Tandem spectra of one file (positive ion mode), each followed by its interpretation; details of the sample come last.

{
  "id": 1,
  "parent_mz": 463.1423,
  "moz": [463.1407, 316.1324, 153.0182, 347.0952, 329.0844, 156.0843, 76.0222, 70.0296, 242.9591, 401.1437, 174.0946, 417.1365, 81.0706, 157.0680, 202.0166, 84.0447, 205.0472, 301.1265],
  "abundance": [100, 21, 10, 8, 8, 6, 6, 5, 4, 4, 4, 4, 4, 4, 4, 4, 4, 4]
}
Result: Precursor loses CH2O2 to 417.1365. Fragments with one fitting formula: 84.0447 C4H6NO+. Possible markers: 84.0447 (glutamate or glutamine fragment). CE 27.5.

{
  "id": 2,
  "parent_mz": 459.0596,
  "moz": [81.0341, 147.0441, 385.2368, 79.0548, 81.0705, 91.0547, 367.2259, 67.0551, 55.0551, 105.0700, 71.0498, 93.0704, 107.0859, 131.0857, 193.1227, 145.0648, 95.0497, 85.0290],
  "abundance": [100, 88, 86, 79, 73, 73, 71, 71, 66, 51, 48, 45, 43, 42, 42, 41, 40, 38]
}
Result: Fragments with one fitting formula: 131.0857 C10H11+, 107.0859 C8H11+, 105.0700 C8H9+, 91.0547 C7H7+. Possible markers: 91.0547 (benzyl or tropylium). CE 27.5.

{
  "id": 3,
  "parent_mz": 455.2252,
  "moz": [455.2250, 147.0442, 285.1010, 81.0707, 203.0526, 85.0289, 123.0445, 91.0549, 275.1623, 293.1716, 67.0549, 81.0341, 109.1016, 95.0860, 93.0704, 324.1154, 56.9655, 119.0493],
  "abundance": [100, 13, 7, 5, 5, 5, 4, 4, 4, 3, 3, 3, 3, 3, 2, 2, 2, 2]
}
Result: Precursor loses C6H10O5 to 293.1716, C6H12O6 to 275.1623. Fragments with one fitting formula: 123.0445 C7H7O2+, 109.1016 C8H13+, 95.0860 C7H11+, 93.0704 C7H9+, 85.0289 C4H5O2+. CE 27.5.

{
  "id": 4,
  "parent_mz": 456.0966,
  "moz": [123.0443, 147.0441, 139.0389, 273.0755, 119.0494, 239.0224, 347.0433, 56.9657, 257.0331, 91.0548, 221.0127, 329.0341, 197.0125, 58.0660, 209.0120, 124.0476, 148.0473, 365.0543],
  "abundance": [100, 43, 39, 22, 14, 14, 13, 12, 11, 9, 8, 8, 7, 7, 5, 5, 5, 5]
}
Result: Fragments with one fitting formula: 139.0389 C7H7O3+, 123.0443 C7H7O2+. CE 27.5.

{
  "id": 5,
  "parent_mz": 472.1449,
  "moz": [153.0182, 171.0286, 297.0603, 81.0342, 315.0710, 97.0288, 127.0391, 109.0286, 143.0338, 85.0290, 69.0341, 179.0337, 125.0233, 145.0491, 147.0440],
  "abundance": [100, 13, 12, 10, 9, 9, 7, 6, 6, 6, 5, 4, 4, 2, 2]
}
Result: Likely formula C20H22O12 ([M+NH4]+, ion C20H26NO12+). Class: Organooxygen compounds. CE 27.5.
Ranked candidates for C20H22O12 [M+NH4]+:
COc1cc(OC2OC(COC(=O)c3cc(O)c(O)c(O)c3)C(O)C(O)C2O)ccc1O (0.19)
other (0.81)
Annotated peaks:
69.0341 C4H5O+
81.0342 C5H5O+
85.0290 C4H5O2+
97.0288 C5H5O2+
109.0286 C6H5O2+
127.0391 C6H7O3+
143.0338 C6H7O4+
153.0182 C7H5O4+
171.0286 C7H7O5+
297.0603 C13H13O8+
315.0710 C13H15O9+

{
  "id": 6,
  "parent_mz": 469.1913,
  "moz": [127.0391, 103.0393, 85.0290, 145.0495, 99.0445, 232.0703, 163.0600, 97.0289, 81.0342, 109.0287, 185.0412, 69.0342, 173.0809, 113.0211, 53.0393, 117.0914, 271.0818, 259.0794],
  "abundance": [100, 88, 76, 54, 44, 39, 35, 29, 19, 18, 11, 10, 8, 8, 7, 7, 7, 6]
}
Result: Likely formula C19H32O13 ([M+H]+, ion C19H33O13+). CE 27.5.
Annotated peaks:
53.0393 C4H5+
69.0342 C4H5O+
81.0342 C5H5O+
85.0290 C4H5O2+
97.0289 C5H5O2+
99.0445 C5H7O2+
103.0393 C4H7O3+
109.0287 C6H5O2+
117.0914 C6H13O2+
127.0391 C6H7O3+
145.0495 C6H9O4+
163.0600 C6H11O5+
173.0809 C8H13O4+

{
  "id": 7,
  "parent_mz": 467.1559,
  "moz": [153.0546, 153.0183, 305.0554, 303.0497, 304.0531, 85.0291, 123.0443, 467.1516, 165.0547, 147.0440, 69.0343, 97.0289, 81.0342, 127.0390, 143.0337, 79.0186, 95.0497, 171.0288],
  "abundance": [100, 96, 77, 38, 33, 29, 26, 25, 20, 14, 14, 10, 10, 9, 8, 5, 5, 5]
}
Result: Fragments with one fitting formula: 153.0546 C8H9O3+, 143.0337 C6H7O4+, 127.0390 C6H7O3+, 123.0443 C7H7O2+. CE 27.5.

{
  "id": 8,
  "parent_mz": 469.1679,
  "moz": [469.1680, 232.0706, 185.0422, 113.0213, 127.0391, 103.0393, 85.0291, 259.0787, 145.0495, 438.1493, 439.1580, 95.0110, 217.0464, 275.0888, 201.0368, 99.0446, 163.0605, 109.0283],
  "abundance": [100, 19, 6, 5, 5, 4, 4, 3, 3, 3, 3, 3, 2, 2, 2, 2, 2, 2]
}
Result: [M+Na]+ of C20H30O11; a weak lead is COc1cc(C=CCO)cc(OC)c1OC(CO)COC1OC(CO)C(O)C(O)C1O or something close to it. CE 27.5.
Ranked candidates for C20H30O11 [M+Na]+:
COc1cc(C=CCO)cc(OC)c1OC(CO)COC1OC(CO)C(O)C(O)C1O (0.56)
other (0.44)
Annotated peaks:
85.0291 C4H5O2+
95.0110 C3H4NaO2+
99.0446 C5H7O2+
103.0393 C4H7O3+
109.0283 C6H5O2+
113.0213 C3H6NaO3+
127.0391 C6H7O3+
145.0495 C6H9O4+
163.0605 C6H11O5+
185.0422 C6H10NaO5+
201.0368 C6H10NaO6+
217.0464 C10H10NaO4+
232.0706 C11H13NaO4+•
259.0787 C9H16NaO7+
275.0888 C13H16NaO5+
438.1493 C19H27NaO10+•
439.1580 C19H28NaO10+
469.1680 precursor

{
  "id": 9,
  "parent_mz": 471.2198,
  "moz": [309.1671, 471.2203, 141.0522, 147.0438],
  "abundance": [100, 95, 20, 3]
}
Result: Tentative composition C21H36NaO10+. CE 27.5.
Annotated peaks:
141.0522 C5H10NaO3+
309.1671 C15H26NaO5+
471.2203 precursor

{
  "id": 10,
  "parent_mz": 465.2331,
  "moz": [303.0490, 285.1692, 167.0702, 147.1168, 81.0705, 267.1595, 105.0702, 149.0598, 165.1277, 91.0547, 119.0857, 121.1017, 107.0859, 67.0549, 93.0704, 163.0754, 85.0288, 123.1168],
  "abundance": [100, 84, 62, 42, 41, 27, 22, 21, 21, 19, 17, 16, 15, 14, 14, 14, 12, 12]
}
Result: Likely formula C21H36O11 ([M+H]+, ion C21H37O11+). CE 27.5.
Annotated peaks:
67.0549 C5H7+
81.0705 C6H9+
85.0288 C4H5O2+
91.0547 C7H7+
93.0704 C7H9+
105.0702 C8H9+
107.0859 C8H11+
119.0857 C9H11+
121.1017 C9H13+
123.1168 C9H15+
147.1168 C11H15+
149.0598 C9H9O2+
163.0754 C10H11O2+
165.1277 C11H17O+
167.0702 C9H11O3+
267.1595 C15H23O4+
285.1692 C15H25O5+

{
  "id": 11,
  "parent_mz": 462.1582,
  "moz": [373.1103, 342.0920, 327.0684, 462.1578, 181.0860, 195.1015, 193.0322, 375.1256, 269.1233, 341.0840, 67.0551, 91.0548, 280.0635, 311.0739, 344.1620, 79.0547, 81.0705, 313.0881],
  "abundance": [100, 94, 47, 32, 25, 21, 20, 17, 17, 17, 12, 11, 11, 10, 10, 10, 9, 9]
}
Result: Formula candidates: C23H28NO7S+ (score 0.38, explains 82%). Fragments with one fitting formula: 79.0547 C6H7+. CE 27.5.

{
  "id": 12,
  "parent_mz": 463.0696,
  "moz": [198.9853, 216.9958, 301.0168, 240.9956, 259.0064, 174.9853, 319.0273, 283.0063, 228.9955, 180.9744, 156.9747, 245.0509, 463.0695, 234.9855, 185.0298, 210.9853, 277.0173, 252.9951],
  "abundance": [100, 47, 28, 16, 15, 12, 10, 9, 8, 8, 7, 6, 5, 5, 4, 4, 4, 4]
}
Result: Formula candidates: C15H20NaO15+ (score 0.27, explains 92%). Precursor loses C6H10O5 to 301.0168. CE 27.5.

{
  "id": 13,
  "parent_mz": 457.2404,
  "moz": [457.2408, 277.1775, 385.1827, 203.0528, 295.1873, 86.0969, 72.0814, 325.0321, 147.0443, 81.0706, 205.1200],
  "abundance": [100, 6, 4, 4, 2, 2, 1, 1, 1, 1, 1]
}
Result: Precursor loses C6H10O5 to 295.1873, C6H12O6 to 277.1775. CE 27.5.

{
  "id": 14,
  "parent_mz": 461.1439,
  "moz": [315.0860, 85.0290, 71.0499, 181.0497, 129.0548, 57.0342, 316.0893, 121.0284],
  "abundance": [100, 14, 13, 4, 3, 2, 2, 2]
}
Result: [M+H]+ of C23H24O10; probably Cc1c(O)c(C)c2oc(-c3ccc(O)cc3)c(OC3OC(C)C(O)C(O)C3O)c(=O)c2c1O or a near isomer. Class: Flavonoids. CE 27.5.
Ranked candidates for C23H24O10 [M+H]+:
Cc1c(O)c(C)c2oc(-c3ccc(O)cc3)c(OC3OC(C)C(O)C(O)C3O)c(=O)c2c1O (0.72)
other (0.28)
Annotated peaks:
71.0499 C4H7O+
85.0290 C4H5O2+
315.0860 C17H15O6+

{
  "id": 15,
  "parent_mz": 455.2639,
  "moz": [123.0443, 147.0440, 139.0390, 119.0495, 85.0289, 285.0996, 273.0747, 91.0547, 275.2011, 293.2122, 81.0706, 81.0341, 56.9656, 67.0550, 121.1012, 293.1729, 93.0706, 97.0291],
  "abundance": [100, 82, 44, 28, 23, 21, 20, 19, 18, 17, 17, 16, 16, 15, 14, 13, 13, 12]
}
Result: Tentative composition C24H39O8+. CE 27.5.
Annotated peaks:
67.0550 C5H7+
81.0341 C5H5O+
81.0706 C6H9+
85.0289 C4H5O2+
91.0547 C7H7+
93.0706 C7H9+
97.0291 C5H5O2+
119.0495 C8H7O+
121.1012 C9H13+
123.0443 C7H7O2+
139.0390 C7H7O3+
147.0440 C9H7O2+
275.2011 C18H27O2+

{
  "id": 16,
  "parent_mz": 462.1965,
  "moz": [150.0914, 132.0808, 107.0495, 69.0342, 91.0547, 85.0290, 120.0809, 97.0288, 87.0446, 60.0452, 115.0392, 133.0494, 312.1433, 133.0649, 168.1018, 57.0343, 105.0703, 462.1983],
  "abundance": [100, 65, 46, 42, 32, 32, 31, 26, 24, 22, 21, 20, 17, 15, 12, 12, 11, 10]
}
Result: Likely formula C20H31NO11 ([M+H]+, ion C20H32NO11+). CE 27.5.
Annotated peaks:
57.0343 C3H5O+
60.0452 C2H6NO+
69.0342 C4H5O+
85.0290 C4H5O2+
87.0446 C4H7O2+
91.0547 C7H7+
97.0288 C5H5O2+
105.0703 C8H9+
107.0495 C7H7O+
115.0392 C5H7O3+
120.0809 C8H10N+
132.0808 C9H10N+
133.0494 C5H9O4+
133.0649 C9H9O+
150.0914 C9H12NO+
168.1018 C9H14NO2+
312.1433 C15H22NO6+
462.1983 precursor

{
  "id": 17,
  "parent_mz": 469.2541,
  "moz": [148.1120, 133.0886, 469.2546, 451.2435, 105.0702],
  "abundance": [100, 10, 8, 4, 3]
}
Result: Formula candidates: C23H37N2O8+ (score 0.89, explains 95%). Fragments with one fitting formula: 148.1120 C10H14N+. CE 27.5.

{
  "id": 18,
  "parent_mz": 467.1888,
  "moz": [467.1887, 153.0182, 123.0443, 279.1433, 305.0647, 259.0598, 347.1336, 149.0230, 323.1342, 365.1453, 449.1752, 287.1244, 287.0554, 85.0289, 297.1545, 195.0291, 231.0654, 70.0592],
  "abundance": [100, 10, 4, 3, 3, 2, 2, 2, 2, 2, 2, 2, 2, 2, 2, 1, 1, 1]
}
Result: Tentative composition C21H32NaO10+. CE 27.5.
Annotated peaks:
85.0289 C4H5O2+
123.0443 C7H7O2+
149.0230 C8H5O3+
153.0182 C7H5O4+
195.0291 C9H7O5+
231.0654 C13H11O4+
279.1433 C12H23O7+
287.1244 C15H20NaO4+
297.1545 C12H25O8+
323.1342 C13H23O9+
347.1336 C15H23O9+
365.1453 C15H25O10+
467.1887 precursor

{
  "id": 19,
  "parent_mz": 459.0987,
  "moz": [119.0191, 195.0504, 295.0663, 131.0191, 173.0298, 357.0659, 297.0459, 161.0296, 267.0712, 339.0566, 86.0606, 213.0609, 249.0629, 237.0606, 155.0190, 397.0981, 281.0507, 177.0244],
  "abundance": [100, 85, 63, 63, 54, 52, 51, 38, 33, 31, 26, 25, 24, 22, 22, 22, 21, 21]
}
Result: Precursor loses C6H10O5 to 297.0459. CE 27.5.

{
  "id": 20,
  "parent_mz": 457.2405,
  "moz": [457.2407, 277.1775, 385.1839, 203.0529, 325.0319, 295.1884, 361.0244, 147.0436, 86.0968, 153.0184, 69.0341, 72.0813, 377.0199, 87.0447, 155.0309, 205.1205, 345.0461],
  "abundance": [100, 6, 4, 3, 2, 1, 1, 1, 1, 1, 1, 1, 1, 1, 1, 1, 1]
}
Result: Precursor loses C6H10O5 to 295.1884, C6H12O6 to 277.1775. Fragments with one fitting formula: 86.0968 C5H12N+. CE 27.5.

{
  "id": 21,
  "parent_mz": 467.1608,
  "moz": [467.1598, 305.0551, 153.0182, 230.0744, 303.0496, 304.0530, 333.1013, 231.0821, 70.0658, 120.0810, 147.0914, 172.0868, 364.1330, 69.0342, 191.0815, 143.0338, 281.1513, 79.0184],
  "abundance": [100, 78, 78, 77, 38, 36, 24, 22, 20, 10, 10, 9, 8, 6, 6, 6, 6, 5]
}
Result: Fragments with one fitting formula: 172.0868 C10H10N3+, 147.0914 C9H11N2+, 143.0338 C6H7O4+, 120.0810 C8H10N+. CE 27.5.

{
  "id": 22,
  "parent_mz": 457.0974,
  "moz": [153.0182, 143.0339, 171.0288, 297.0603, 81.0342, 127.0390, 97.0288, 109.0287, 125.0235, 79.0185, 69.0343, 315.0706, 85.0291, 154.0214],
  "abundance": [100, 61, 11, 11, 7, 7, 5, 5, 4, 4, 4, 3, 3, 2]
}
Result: [M+H]+ of C19H20O13; a weak lead is O=C(OCC1OC(Oc2c(O)cc(O)cc2O)C(O)C(O)C1O)c1cc(O)c(O)c(O)c1 or something close to it. CE 27.5.
Ranked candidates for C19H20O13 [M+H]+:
O=C(OCC1OC(Oc2c(O)cc(O)cc2O)C(O)C(O)C1O)c1cc(O)c(O)c(O)c1 (0.36)
O=C(OCC1OC(Oc2cc(O)c(O)c(O)c2)C(O)C(O)C1O)c1cc(O)c(O)c(O)c1 (in silico) (0.03)
other (0.61)
Annotated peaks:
79.0185 C5H3O+
81.0342 C5H5O+
97.0288 C5H5O2+
109.0287 C6H5O2+
125.0235 C6H5O3+
127.0390 C6H7O3+
143.0339 C6H7O4+
153.0182 C7H5O4+
171.0288 C7H7O5+
297.0603 C13H13O8+

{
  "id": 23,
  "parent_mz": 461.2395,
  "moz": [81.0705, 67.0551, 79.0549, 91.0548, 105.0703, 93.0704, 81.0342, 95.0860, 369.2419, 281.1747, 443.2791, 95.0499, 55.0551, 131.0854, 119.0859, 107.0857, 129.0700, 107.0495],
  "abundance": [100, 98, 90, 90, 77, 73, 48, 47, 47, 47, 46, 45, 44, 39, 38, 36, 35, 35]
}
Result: Likely formula C22H36O10 ([M+H]+, ion C22H37O10+). CE 27.5.
Annotated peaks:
55.0551 C4H7+
67.0551 C5H7+
79.0549 C6H7+
81.0342 C5H5O+
81.0705 C6H9+
91.0548 C7H7+
93.0704 C7H9+
95.0499 C6H7O+
95.0860 C7H11+
105.0703 C8H9+
107.0495 C7H7O+
107.0857 C8H11+
119.0859 C9H11+
129.0700 C10H9+
131.0854 C10H11+
281.1747 C16H25O4+

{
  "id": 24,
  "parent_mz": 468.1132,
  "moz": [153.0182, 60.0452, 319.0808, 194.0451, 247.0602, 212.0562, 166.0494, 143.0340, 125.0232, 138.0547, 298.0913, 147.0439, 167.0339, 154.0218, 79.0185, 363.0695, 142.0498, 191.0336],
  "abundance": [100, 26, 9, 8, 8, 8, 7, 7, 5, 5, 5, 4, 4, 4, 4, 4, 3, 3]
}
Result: Tentative composition C20H22NO12+. CE 27.5.
Annotated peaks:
125.0232 C6H5O3+
143.0340 C6H7O4+
147.0439 C9H7O2+
153.0182 C7H5O4+
166.0494 C8H8NO3+
167.0339 C8H7O4+
194.0451 C9H8NO4+
212.0562 C9H10NO5+
247.0602 C13H11O5+
298.0913 C13H16NO7+
319.0808 C16H15O7+

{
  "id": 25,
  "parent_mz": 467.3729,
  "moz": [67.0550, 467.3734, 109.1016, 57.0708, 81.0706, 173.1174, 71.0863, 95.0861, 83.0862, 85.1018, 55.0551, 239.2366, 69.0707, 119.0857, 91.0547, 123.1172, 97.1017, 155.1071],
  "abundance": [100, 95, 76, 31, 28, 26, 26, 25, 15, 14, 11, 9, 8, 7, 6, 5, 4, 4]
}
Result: Tentative composition C28H51O5+. CE 27.5.
Annotated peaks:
55.0551 C4H7+
57.0708 C4H9+
67.0550 C5H7+
69.0707 C5H9+
71.0863 C5H11+
81.0706 C6H9+
83.0862 C6H11+
85.1018 C6H13+
91.0547 C7H7+
95.0861 C7H11+
97.1017 C7H13+
109.1016 C8H13+
119.0857 C9H11+
123.1172 C9H15+
155.1071 C9H15O2+
173.1174 C9H17O3+
239.2366 C16H31O+
467.3734 precursor

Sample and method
Species named by the depositors: Cheniella glauca
Instrument: Q Exactive
Dataset: Reference metabolome of Cheniella glauca, several tissues, redundant spectra removed
